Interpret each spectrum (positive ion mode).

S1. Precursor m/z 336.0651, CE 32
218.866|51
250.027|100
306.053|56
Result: Best ion formula, uncertain: C14H14N3O5S+. Retention time: 11.5 min.

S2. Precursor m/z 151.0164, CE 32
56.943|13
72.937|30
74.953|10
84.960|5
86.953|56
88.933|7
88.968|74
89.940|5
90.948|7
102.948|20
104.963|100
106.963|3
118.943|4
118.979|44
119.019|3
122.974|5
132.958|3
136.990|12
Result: Reads as inorganic or metal-containing ion. (p = 0.80) The spectrum may be mixed. Retention time: 11.5 min.

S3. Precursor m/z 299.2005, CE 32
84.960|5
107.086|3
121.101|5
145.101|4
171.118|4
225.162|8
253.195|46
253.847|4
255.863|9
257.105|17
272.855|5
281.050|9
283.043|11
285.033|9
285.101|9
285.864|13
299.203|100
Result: Mass differences fit CH2O2 to 253.195. Small ions: 171.118 C13H15+, 145.101 C11H13+, 121.101 C9H13+, 107.086 C8H11+. The spectrum may be mixed. Retention time: 11.5 min.

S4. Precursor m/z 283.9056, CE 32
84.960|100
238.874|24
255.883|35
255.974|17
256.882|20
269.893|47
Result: Reads as inorganic or metal-containing ion. (p = 0.80). Retention time: 11.5 min.

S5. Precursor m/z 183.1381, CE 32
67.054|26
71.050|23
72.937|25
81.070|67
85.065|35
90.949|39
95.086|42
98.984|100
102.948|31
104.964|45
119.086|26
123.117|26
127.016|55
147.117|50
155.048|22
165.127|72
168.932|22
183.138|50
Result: The ion is C11H19O2+. The spectrum may be mixed. Retention time: 11.5 min.

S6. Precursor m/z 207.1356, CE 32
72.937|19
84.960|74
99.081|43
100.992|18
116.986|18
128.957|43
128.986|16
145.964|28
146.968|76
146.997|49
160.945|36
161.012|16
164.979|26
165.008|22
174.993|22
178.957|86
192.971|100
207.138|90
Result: Small ions: 99.081 C6H11O+. The spectrum may be mixed. Retention time: 11.5 min.

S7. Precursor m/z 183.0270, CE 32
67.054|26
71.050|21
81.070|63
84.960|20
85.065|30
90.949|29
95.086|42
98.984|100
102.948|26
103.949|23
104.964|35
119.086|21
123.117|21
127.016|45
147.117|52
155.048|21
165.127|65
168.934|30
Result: Reads as inorganic or metal-containing ion. (p = 0.80) The spectrum may be mixed. Retention time: 11.5 min.

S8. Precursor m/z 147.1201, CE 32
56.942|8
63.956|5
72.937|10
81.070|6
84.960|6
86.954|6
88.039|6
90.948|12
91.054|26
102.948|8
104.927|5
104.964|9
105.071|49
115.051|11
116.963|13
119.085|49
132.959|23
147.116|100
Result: Not annotated. The spectrum may be mixed. Retention time: 11.5 min.

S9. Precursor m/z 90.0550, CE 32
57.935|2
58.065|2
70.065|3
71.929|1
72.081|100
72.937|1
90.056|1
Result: Best ion formula, uncertain: C3H8NO2+. Some main peaks are unassigned, so the spectrum may be mixed. The spectrum may be mixed. Retention time: 11.5 min.

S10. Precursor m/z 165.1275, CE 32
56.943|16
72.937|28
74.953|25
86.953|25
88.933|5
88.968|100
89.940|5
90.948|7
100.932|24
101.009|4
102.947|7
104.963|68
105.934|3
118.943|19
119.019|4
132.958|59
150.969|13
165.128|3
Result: The ion is C11H17O+. This ion alone may not settle the call. Some main peaks are unassigned, so the spectrum may be mixed. The spectrum may be mixed. Retention time: 11.5 min.

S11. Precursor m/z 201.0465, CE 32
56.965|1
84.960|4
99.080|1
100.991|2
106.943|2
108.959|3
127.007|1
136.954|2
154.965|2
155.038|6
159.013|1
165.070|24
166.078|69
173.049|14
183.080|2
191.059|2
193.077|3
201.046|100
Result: Best ion formula, uncertain: C13H10Cl+. This spectrum alone may not be enough to confirm it. (p = 0.84) The spectrum may be mixed. Retention time: 11.5 min.
Fragment ions: 165.070 = C13H9+ (loss of HCl) | 166.078 = C13H10+• | 201.046 = C13H10Cl+ precursor
Ranked candidates for C13H11ClO [M+H-H2O]+: 4-Chlorobenzhydrol, OC(c1ccccc1)c1ccc(Cl)cc1 0.39 | something else 0.61

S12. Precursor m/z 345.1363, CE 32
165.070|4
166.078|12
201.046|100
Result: [M+H]+ of C19H21ClN2O2, probably De(carboxymethoxy) cetirizine acetic acid, O=C(O)CN1CCN(C(c2ccccc2)c2ccc(Cl)cc2)CC1. (p = 0.73). Retention time: 11.5 min.
Fragment ions: 165.070 = C13H9+ | 166.078 = C13H10+• | 201.046 = C13H10Cl+
Ranked candidates for C19H21ClN2O2 [M+H]+: De(carboxymethoxy) cetirizine acetic acid, O=C(O)CN1CCN(C(c2ccccc2)c2ccc(Cl)cc2)CC1 0.73 | something else 0.27

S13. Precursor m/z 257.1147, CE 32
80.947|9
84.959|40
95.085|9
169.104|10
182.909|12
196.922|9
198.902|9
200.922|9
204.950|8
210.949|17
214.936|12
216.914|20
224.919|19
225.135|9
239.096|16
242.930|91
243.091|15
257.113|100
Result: Reads as inorganic or metal-containing ion. (p = 0.80) The spectrum may be mixed. Retention time: 11.5 min.

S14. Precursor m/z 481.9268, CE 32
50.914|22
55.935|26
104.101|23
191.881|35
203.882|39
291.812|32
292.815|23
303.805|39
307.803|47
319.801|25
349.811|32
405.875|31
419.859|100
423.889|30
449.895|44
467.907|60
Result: Reads as inorganic or metal-containing ion. (p = 0.80). Retention time: 11.5 min.

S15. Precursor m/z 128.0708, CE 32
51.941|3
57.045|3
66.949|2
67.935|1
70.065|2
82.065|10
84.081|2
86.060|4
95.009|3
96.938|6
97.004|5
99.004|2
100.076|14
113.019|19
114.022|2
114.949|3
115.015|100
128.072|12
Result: The ion is C6H10NO2+. A better scan would help confirm this. Some main peaks are unassigned, so the spectrum may be mixed. The spectrum may be mixed. Retention time: 11.5 min.

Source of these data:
Organism or sample type: Homo sapiens
MS platform: Thermo Q Exactive HF-X Orbitrap
This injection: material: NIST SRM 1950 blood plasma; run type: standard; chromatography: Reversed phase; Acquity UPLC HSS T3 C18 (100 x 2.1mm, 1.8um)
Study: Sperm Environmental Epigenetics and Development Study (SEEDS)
